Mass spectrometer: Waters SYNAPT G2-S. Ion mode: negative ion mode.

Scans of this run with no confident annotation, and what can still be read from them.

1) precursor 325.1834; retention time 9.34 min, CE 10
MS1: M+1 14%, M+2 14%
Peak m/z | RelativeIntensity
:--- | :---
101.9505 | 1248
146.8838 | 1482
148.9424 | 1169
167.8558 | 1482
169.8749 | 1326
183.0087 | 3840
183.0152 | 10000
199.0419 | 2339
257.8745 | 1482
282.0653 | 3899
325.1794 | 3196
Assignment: The ion is C18H29O3S-. A better scan would help confirm this. Some main peaks are unassigned, so the spectrum may be mixed.

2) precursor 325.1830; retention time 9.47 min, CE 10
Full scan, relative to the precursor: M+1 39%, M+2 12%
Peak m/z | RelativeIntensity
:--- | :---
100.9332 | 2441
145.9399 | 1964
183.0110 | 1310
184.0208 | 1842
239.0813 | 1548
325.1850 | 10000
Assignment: The ion is C18H29O3S-. A better scan would help confirm this.

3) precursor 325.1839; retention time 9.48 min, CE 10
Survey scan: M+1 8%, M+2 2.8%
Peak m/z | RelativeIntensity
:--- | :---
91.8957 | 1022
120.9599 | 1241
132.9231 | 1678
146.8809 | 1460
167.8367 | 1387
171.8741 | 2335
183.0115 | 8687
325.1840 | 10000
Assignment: The ion is C18H29O3S-. A better scan would help confirm this.

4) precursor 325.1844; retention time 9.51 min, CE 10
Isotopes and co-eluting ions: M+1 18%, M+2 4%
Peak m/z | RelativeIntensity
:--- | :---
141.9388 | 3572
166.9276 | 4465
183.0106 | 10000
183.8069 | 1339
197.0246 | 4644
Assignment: The ion is C18H29O3S-. A better scan would help confirm this.

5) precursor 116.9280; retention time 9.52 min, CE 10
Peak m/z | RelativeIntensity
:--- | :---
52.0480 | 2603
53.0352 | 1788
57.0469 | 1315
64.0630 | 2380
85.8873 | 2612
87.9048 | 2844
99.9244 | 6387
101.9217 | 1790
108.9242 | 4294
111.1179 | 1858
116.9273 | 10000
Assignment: Precursor loses CH5N to 85.8873. Formula: undetermined. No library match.

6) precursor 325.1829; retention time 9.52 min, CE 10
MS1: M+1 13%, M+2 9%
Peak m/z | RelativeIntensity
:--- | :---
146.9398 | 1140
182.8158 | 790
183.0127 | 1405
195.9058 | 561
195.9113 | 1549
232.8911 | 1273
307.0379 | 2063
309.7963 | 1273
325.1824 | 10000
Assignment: The ion is C18H29O3S-. A better scan would help confirm this.

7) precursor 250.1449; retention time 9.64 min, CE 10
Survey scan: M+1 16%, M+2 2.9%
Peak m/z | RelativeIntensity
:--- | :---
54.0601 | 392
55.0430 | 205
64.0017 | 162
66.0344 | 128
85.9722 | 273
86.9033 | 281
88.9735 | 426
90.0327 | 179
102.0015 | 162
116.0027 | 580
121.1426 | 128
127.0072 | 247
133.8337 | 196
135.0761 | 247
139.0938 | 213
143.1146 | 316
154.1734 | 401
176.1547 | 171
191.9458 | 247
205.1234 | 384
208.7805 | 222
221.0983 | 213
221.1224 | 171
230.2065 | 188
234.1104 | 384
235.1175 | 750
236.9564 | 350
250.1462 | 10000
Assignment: Precursor loses CH3NO to 205.1234. Formula: undetermined. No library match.

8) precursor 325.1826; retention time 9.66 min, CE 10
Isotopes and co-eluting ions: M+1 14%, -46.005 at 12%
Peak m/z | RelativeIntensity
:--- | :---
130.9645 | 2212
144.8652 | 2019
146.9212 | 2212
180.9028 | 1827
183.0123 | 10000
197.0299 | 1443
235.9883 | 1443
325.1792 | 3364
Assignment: Tentative composition C18H29O3S-.

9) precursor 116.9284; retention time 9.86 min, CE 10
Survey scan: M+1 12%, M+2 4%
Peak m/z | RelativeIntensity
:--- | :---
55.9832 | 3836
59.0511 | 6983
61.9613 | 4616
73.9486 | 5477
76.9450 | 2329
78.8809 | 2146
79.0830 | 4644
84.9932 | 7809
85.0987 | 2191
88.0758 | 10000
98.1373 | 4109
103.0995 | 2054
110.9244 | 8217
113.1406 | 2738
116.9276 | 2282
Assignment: Formula: undetermined. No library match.

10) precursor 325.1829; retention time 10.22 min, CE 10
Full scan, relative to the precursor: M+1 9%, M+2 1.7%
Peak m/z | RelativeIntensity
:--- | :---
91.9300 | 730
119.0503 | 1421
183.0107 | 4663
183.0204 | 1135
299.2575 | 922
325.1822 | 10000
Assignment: Tentative formulas, best first: C18H29O3S-, score 0.22. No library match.

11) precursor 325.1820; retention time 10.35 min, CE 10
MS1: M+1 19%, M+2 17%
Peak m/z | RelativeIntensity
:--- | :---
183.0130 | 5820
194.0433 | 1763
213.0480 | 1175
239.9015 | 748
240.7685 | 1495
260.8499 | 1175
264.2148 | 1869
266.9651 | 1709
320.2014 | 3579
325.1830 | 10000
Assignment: Tentative composition C18H29O3S-.

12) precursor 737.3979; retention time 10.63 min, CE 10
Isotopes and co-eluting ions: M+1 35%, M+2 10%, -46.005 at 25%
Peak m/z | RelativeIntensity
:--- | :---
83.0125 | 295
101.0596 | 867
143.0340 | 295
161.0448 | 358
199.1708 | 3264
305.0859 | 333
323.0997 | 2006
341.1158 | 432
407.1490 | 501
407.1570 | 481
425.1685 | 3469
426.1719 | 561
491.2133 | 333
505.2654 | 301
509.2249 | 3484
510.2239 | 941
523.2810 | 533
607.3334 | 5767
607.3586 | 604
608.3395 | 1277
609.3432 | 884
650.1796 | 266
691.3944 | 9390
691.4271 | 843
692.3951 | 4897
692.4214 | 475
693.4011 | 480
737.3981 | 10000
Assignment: Precursor loses CH2O2 to 691.3944. Formula: undetermined. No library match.

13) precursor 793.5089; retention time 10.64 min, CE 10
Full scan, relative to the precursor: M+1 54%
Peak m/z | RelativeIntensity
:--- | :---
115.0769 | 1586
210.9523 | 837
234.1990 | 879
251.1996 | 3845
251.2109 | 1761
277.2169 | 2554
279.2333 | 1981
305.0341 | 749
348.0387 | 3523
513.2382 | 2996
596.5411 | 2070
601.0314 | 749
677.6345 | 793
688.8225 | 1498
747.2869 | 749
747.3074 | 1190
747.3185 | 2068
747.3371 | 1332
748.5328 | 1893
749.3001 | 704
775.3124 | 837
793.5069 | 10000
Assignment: Tentative composition C41H77O12S-. The call may need more than this one scan.

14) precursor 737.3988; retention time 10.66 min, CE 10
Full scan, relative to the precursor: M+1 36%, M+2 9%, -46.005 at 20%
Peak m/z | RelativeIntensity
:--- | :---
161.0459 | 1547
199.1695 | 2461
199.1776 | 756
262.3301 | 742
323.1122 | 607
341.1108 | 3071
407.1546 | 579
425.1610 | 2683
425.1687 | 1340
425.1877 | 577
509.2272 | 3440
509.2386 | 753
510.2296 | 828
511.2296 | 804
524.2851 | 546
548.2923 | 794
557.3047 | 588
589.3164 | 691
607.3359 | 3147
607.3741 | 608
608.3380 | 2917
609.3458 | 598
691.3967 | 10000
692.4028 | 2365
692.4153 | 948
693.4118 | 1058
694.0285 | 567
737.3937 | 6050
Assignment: Precursor loses CO2 to 693.4118, CH2O2 to 691.3967. Tentative formulas, best first: C41H57N2O10-, score 0.20. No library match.

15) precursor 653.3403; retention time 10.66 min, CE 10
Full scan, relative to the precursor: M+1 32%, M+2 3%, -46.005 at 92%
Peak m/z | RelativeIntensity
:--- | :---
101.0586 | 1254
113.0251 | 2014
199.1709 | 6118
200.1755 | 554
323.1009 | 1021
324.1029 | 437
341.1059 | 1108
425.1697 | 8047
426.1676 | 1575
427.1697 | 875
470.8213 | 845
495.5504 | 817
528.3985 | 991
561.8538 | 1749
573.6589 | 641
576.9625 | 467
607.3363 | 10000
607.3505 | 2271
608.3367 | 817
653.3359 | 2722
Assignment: Precursor loses CH2O2 to 607.3363. Tentative formulas, best first: C36H49N2O9-, score 0.44. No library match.

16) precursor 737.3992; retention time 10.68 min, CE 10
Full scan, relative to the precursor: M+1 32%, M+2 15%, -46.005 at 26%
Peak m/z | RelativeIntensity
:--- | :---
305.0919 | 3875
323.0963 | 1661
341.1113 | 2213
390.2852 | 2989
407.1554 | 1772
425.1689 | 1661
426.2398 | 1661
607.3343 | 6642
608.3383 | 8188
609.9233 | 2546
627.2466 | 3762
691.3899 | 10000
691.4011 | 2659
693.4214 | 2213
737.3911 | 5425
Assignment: Tentative formulas, best first: C38H63N2O8P2-, score 0.08. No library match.

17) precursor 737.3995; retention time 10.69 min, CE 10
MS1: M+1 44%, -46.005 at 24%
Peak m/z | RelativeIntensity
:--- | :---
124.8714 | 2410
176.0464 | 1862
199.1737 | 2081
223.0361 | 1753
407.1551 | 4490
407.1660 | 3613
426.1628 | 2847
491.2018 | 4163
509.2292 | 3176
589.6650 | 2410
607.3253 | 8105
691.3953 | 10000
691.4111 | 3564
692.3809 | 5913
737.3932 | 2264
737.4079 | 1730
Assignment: Precursor loses CH3NO to 692.3809, CH2O2 to 691.3953. Tentative formulas, best first: C41H57N2O10-, score 0.11. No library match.

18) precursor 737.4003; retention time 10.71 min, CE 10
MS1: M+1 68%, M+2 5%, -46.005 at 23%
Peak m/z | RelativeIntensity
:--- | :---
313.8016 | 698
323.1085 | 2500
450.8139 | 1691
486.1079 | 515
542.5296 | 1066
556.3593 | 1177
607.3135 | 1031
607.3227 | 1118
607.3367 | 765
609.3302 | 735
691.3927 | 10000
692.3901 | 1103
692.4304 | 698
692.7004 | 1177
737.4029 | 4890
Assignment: Tentative formulas, best first: C41H57N2O10-, score 0.08. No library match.

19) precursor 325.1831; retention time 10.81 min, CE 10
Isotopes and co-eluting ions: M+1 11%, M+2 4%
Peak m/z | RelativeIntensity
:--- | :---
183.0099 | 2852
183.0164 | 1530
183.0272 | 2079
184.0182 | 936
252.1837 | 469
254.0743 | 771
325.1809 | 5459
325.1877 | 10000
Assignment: Tentative composition C18H29O3S-.
